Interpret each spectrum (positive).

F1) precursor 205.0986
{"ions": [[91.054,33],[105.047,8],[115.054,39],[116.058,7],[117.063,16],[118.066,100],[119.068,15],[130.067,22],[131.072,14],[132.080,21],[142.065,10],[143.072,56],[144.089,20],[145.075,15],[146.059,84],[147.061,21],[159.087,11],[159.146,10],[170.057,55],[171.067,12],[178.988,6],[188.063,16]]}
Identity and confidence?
Tentatively Tryptophan, NC(Cc1c[nH]c2ccccc12)C(=O)O (C11H12N2O2, [M+H]+). Retention time: 89 s.
Peak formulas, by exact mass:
  91.054: C7H7+
  115.054: C9H7+ (loss of C2H6N2O2)
  118.066: C8H8N+ (loss of C3H5NO2)
  132.080: C9H10N+ (loss of C2H3NO2)
  142.065: C10H8N+ (loss of CH5NO2)
  146.059: C9H8NO+ (loss of C2H5NO)
Possible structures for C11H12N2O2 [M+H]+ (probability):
  Tryptophan, NC(Cc1c[nH]c2ccccc12)C(=O)O (0.69)
  other (0.31)

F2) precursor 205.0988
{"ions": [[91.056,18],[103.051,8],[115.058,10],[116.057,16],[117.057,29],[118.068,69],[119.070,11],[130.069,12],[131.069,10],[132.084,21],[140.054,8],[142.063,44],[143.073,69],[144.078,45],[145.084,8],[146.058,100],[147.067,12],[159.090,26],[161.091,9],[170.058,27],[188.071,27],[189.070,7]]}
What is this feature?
[M+H]+ of C11H12N2O2, probably Tryptophan, NC(Cc1c[nH]c2ccccc12)C(=O)O. Retention time: 91 s.
Peak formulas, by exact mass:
  103.051: C3H7N2O2+
  146.058: C9H8NO+ (loss of C2H5NO)
  159.090: C10H11N2+ tryptophan immonium
  170.058: C11H8NO+ (loss of H2O + NH3)
  188.071: C11H10NO2+ (loss of NH3)
Possible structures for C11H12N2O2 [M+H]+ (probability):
  Tryptophan, NC(Cc1c[nH]c2ccccc12)C(=O)O (0.71)
  other (0.29)

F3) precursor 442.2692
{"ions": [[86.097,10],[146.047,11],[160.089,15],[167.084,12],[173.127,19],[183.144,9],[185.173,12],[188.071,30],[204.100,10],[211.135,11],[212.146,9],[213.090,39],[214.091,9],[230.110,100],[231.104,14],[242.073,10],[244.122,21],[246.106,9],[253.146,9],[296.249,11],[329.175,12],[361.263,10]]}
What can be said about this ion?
Ion C20H36N5O6+, likely [M+H]+ of C20H35N5O6; structure open. This scan alone may not settle the call. Retention time: 97 s.
Peak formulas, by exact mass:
  86.097: C5H12N+
  146.047: C6H4N5+
  167.084: C13H11+
  173.127: C8H17N2O2+
  188.071: C11H10NO2+
  213.090: C14H13O2+
  231.104: C14H15O3+
  246.106: C9H16N3O5+
Possible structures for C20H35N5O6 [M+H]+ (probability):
  CCC(C)C(N)C(=O)NC(C(=O)N1CCCC1C(=O)NC(CC(N)=O)C(=O)O)C(C)C (in silico) (0.08)
  CC(C)CC(N)C(=O)NC(C(=O)N1CCCC1C(=O)NC(CC(N)=O)C(=O)O)C(C)C (in silico) (0.04)
  other (0.88)

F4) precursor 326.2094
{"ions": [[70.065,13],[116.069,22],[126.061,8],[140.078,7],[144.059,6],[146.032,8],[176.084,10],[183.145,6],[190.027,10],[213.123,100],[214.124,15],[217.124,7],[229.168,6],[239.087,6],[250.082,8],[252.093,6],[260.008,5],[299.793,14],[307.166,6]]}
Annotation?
Tentative composition C16H28N3O4+. Retention time: 100 s.
Peak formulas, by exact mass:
  70.065: C4H8N+
  116.069: C5H10NO2+
  213.123: C10H17N2O3+
  217.124: C14H17O2+
  229.168: C15H21N2+ (loss of CH7NO4)
Possible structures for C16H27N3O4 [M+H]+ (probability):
  Ile-Pro-Pro, CCC(C)C(N)C(=O)N1CCCC1C(=O)N1CCCC1C(=O)O (0.42)
  Leu-Pro-Pro, CC(C)CC(N)C(=O)N1CCCC1C(=O)N1CCCC1C(=O)O (0.08)
  other (0.50)

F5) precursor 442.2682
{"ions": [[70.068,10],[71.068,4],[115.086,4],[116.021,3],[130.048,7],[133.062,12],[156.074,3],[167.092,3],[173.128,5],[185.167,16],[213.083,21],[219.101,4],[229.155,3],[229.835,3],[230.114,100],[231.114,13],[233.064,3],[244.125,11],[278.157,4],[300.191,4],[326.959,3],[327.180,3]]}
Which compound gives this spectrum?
Ion C20H36N5O6+, likely [M+H]+ of C20H35N5O6; structure open. Retention time: 102 s.
Peak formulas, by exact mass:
  133.062: C4H9N2O3+
  173.128: C8H17N2O2+
  185.167: C10H21N2O+
  213.083: C4H13N4O6+
  230.114: C9H16N3O4+
  231.114: C13H15N2O2+
  244.125: C5H18N5O6+
Possible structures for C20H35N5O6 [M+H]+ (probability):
  CCC(C)C(N)C(=O)NC(C(=O)N1CCCC1C(=O)NC(CC(N)=O)C(=O)O)C(C)C (in silico) (0.06)
  CC(C)CC(N)C(=O)NC(C(=O)N1CCCC1C(=O)NC(CC(N)=O)C(=O)O)C(C)C (in silico) (0.04)
  other (0.90)

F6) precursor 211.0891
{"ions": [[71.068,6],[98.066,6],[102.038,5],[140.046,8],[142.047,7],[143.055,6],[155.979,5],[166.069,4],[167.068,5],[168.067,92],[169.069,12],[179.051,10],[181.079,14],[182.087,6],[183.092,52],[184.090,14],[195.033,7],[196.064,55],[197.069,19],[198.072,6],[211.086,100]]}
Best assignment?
[M+H]+ of C13H10N2O; a weak lead is Pyocyanin, C[n+]1c2ccccc2nc2c([O-])cccc21 or something close to it. This scan alone may not settle the call. Retention time: 102 s.
Peak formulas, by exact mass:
  183.092: C12H11N2+ (loss of CO)
  211.086: C13H11N2O+ (precursor)
Possible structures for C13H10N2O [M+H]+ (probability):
  Pyocyanin, C[n+]1c2ccccc2nc2c([O-])cccc21 (0.46)
  other (0.54)

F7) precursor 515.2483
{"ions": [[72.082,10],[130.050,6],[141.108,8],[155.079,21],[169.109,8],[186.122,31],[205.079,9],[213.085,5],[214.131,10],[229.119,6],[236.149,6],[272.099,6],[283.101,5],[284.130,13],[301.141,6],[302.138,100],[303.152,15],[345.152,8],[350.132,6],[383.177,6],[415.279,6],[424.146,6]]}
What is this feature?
Ion C21H35N6O9+, likely [M+H]+ of C21H34N6O9; structure open. This scan alone may not settle the call. Retention time: 102 s.
Peak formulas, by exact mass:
  72.082: C4H10N+
  130.050: C5H8NO3+
  169.109: C7H13N4O+
  214.131: C8H16N5O2+
Possible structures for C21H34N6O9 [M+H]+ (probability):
  CC(C)C(NC(=O)C(N)CC(N)=O)C(=O)N1CCCC1C(=O)NCC(=O)NC(CCC(=O)O)C(=O)O (in silico) (0.17)
  other (0.83)

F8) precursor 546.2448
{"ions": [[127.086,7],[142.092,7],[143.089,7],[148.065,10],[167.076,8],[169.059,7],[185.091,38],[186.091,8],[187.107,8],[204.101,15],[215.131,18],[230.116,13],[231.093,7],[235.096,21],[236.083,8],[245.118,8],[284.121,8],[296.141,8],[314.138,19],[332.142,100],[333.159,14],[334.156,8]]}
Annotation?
Ion C22H36N5O11+, likely [M+H]+ of C22H35N5O11; structure open. Class: Polypeptides. This scan alone may not settle the call. Retention time: 102 s.
Peak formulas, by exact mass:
  127.086: C6H11N2O+
  185.091: C8H13N2O3+
  186.091: C12H12NO+
  187.107: C8H15N2O3+
  204.101: C12H14NO2+
  236.083: C14H10N3O+
  245.118: C15H17O3+
  314.138: C13H20N3O6+
Possible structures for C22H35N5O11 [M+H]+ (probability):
  CC(C)C(NC(=O)C(N)CC(=O)O)C(=O)N1CCCC1C(=O)NC(CO)C(=O)NC(CCC(=O)O)C(=O)O (in silico) (0.17)
  other (0.83)

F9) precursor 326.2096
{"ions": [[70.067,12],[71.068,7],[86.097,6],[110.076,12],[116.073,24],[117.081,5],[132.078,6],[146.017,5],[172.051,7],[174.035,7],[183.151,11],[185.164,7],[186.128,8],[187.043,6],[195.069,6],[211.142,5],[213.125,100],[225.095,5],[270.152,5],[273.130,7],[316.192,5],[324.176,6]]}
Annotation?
Tentative composition C16H28N3O4+. Retention time: 104 s.
Peak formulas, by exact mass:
  70.067: C4H8N+
  86.097: C5H12N+
  172.051: C9H6N3O+
  183.151: C10H19N2O+
  185.164: C10H21N2O+
  186.128: C13H16N+
  211.142: C11H19N2O2+
Possible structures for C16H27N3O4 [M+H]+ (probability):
  Ile-Pro-Pro, CCC(C)C(N)C(=O)N1CCCC1C(=O)N1CCCC1C(=O)O (0.35)
  Leu-Pro-Pro, CC(C)CC(N)C(=O)N1CCCC1C(=O)N1CCCC1C(=O)O (0.17)
  other (0.48)

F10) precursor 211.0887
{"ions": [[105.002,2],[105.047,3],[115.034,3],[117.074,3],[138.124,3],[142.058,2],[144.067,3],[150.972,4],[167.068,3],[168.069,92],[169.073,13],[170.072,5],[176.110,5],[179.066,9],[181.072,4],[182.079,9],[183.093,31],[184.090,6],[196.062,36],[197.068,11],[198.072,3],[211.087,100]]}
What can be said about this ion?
Tentatively Pyocyanin, C[n+]1c2ccccc2nc2c([O-])cccc21 (C13H10N2O, [M+H]+). This scan alone may not settle the call. Retention time: 104 s.
Peak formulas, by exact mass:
  183.093: C12H11N2+ (loss of CO)
  211.087: C13H11N2O+ (precursor)
Possible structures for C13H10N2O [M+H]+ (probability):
  Pyocyanin, C[n+]1c2ccccc2nc2c([O-])cccc21 (0.54)
  other (0.46)

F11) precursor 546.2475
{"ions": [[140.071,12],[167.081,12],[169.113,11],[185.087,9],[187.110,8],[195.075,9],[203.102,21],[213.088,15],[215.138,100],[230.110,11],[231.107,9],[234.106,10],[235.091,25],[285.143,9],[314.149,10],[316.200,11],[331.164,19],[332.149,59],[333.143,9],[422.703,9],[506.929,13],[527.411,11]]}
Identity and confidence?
Ion C22H36N5O11+, likely [M+H]+ of C22H35N5O11; structure open. This scan alone may not settle the call. Retention time: 106 s.
Peak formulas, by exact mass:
  140.071: C7H10NO2+
  167.081: C8H11N2O2+
  203.102: C8H15N2O4+
  213.088: C9H13N2O4+
  215.138: C10H19N2O3+
  231.107: C8H15N4O4+
  234.106: C8H16N3O5+
  235.091: C8H15N2O6+
  314.149: C12H20N5O5+
Possible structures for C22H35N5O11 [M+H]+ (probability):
  CC(C)C(NC(=O)C(N)CC(=O)O)C(=O)N1CCCC1C(=O)NC(CO)C(=O)NC(CCC(=O)O)C(=O)O (in silico) (0.15)
  other (0.85)

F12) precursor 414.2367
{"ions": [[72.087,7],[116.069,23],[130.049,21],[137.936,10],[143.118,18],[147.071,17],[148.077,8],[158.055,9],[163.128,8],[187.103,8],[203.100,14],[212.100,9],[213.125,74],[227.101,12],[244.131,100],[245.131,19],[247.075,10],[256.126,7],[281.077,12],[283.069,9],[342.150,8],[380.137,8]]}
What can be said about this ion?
Ion C18H32N5O6+, likely [M+H]+ of C18H31N5O6; structure open. Class: Polypeptides. This scan alone may not settle the call. Retention time: 108 s.
Peak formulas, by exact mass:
  130.049: C5H8NO3+
  143.118: C7H15N2O+
  158.055: C5H8N3O3+
  213.125: C10H17N2O3+
  227.101: C10H15N2O4+
  256.126: C6H18N5O6+

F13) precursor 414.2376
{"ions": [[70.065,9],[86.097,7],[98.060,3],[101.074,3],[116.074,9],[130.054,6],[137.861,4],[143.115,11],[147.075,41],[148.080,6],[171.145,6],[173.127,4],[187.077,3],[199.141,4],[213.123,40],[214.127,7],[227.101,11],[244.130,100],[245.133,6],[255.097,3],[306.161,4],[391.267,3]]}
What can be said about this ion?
Ion C18H32N5O6+, likely [M+H]+ of C18H31N5O6; structure open. This scan alone may not settle the call. Retention time: 110 s.
Peak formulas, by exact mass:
  70.065: C4H8N+
  86.097: C5H12N+
  213.123: C10H17N2O3+
  227.101: C10H15N2O4+

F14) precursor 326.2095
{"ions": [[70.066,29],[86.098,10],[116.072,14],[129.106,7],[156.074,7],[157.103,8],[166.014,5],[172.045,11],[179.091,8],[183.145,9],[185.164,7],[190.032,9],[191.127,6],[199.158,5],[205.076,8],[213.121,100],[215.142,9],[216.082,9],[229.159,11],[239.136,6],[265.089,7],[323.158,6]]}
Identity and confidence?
Tentative composition C16H28N3O4+. Retention time: 110 s.
Peak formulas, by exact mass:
  70.066: C4H8N+
  116.072: C5H10NO2+
  157.103: C12H13+
  166.014: C7H4NO4+
  185.164: C10H21N2O+
  191.127: C9H19O4+
  213.121: C10H17N2O3+
  239.136: C12H19N2O3+ (loss of C4H9NO)
Possible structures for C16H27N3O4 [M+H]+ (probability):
  Ile-Pro-Pro, CCC(C)C(N)C(=O)N1CCCC1C(=O)N1CCCC1C(=O)O (0.38)
  Leu-Pro-Pro, CC(C)CC(N)C(=O)N1CCCC1C(=O)N1CCCC1C(=O)O (0.12)
  other (0.50)

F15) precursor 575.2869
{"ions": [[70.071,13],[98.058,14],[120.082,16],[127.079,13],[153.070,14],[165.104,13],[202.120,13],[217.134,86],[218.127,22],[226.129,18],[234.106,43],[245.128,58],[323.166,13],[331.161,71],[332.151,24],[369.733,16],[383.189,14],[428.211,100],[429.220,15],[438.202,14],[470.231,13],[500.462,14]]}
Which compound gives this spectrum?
[M+H]+ of C27H38N6O8; probably NC(=O)CCC(NC(=O)C1CCCN1C(=O)C1CCCN1C(=O)C(N)Cc1ccccc1)C(=O)NC(CO)C(=O)O or a near isomer. This scan alone may not settle the call. Retention time: 111 s.
Peak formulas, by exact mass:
  120.082: C8H10N+
  153.070: C12H9+
  165.104: C9H13N2O+
  217.134: C13H17N2O+
  234.106: C8H16N3O5+
  245.128: C14H17N2O2+
  332.151: C18H22NO5+
  470.231: C25H32N3O6+
Possible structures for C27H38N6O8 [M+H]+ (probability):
  NC(=O)CCC(NC(=O)C1CCCN1C(=O)C1CCCN1C(=O)C(N)Cc1ccccc1)C(=O)NC(CO)C(=O)O (0.70)
  other (0.30)

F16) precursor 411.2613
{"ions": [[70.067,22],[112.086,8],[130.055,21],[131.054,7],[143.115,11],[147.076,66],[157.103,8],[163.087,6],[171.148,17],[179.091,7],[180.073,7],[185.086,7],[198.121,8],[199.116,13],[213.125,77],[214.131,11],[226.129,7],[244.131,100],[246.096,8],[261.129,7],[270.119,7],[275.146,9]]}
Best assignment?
Ion C20H35N4O5+, likely [M+H]+ of C20H34N4O5; structure open. Retention time: 111 s.
Peak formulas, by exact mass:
  70.067: C4H8N+
  112.086: C5H10N3+
  147.076: C5H11N2O3+
  157.103: C12H13+
  163.087: C9H11N2O+
  171.148: C9H19N2O+
  198.121: C9H16N3O2+
  244.131: C10H18N3O4+
Possible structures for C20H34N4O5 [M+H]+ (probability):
  CC(C)C(N)C(=O)NC(C(=O)N1CCCC1C(=O)N1CCCC1C(=O)O)C(C)C (0.16)
  other (0.84)

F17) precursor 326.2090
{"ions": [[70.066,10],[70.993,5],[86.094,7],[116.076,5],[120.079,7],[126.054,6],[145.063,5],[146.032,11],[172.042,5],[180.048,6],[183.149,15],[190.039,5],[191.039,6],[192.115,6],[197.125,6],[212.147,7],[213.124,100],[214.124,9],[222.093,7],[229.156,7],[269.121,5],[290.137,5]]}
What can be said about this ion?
Tentative composition C16H28N3O4+. Retention time: 112 s.
Peak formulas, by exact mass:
  70.066: C4H8N+
  120.079: C8H10N+
  126.054: C6H8NO2+
  183.149: C10H19N2O+
  213.124: C10H17N2O3+
  229.156: C11H21N2O3+ (loss of C5H7NO)
Possible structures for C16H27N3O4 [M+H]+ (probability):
  Ile-Pro-Pro, CCC(C)C(N)C(=O)N1CCCC1C(=O)N1CCCC1C(=O)O (0.33)
  Leu-Pro-Pro, CC(C)CC(N)C(=O)N1CCCC1C(=O)N1CCCC1C(=O)O (0.20)
  other (0.47)

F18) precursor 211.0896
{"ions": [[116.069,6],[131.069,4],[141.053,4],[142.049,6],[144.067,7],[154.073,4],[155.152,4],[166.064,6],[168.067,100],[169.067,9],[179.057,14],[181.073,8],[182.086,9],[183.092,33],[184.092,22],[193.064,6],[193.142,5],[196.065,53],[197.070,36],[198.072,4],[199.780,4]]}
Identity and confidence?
[M+H]+ of C13H10N2O, probably Pyocyanin, C[n+]1c2ccccc2nc2c([O-])cccc21. Class: Diazanaphthalenes. Retention time: 112 s.
Peak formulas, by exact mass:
  166.064: C12H8N+ (loss of CH3NO)
  183.092: C12H11N2+ (loss of CO)
  197.070: C12H9N2O+ (loss of CH2)
Possible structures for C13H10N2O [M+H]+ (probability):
  Pyocyanin, C[n+]1c2ccccc2nc2c([O-])cccc21 (0.88)
  other (0.12)

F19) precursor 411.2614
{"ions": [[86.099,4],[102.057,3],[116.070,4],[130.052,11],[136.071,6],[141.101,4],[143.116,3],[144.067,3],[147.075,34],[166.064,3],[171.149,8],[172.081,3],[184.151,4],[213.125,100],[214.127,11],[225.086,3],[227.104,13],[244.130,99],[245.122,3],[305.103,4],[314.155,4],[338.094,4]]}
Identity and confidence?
[M+H]+ of C20H34N4O5; probably CC(C)C(N)C(=O)NC(C(=O)N1CCCC1C(=O)N1CCCC1C(=O)O)C(C)C or a near isomer. Class: Polypeptides. Retention time: 113 s.
Peak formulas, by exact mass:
  130.052: C5H8NO3+
  136.071: C3H10N3O3+
  147.075: C5H11N2O3+
  171.149: C9H19N2O+
  227.104: C10H15N2O4+
  244.130: C10H18N3O4+
Possible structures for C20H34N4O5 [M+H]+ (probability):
  CC(C)C(N)C(=O)NC(C(=O)N1CCCC1C(=O)N1CCCC1C(=O)O)C(C)C (0.71)
  other (0.29)

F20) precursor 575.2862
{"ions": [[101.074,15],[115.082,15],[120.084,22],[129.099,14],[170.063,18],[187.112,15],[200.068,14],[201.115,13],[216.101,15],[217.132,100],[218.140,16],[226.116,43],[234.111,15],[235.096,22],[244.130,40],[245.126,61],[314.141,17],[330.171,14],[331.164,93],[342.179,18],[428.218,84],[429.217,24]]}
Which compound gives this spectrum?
[M+H]+ of C27H38N6O8; probably NC(=O)CCC(NC(=O)C1CCCN1C(=O)C1CCCN1C(=O)C(N)Cc1ccccc1)C(=O)NC(CO)C(=O)O or a near isomer. Retention time: 113 s.
Peak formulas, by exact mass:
  187.112: C13H15O+
  216.101: C13H14NO2+
  244.130: C10H18N3O4+
  330.171: C19H24NO4+
Possible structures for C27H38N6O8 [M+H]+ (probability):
  NC(=O)CCC(NC(=O)C1CCCN1C(=O)C1CCCN1C(=O)C(N)Cc1ccccc1)C(=O)NC(CO)C(=O)O (0.71)
  other (0.29)

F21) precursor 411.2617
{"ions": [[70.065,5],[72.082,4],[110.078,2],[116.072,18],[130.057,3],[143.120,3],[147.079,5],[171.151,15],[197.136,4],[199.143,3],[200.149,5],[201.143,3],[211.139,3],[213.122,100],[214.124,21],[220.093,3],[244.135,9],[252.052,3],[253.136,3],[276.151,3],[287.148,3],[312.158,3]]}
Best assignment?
[M+H]+ of C20H34N4O5; a weak lead is CC(C)C(N)C(=O)NC(C(=O)N1CCCC1C(=O)N1CCCC1C(=O)O)C(C)C or something close to it. Retention time: 114 s.
Peak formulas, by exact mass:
  70.065: C4H8N+
  116.072: C5H10NO2+
  171.151: C9H19N2O+
  213.122: C10H17N2O3+
Possible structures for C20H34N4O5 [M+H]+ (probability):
  CC(C)C(N)C(=O)NC(C(=O)N1CCCC1C(=O)N1CCCC1C(=O)O)C(C)C (0.66)
  other (0.34)

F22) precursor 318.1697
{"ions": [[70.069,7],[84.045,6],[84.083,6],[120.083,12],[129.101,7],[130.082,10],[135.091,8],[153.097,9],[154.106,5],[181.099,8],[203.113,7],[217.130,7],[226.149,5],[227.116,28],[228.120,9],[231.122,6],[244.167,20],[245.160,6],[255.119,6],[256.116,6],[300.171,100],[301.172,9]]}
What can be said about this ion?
Tentative composition C18H24NO4+. This scan alone may not settle the call. Much of the strong signal is not assigned to this ion. Retention time: 120 s.

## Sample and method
Source: Pseudomonas aeruginosa
Mass spectrometer: microTOF LC
Extract: ethyl acetate/methanol
Strain: PA14
Genotype: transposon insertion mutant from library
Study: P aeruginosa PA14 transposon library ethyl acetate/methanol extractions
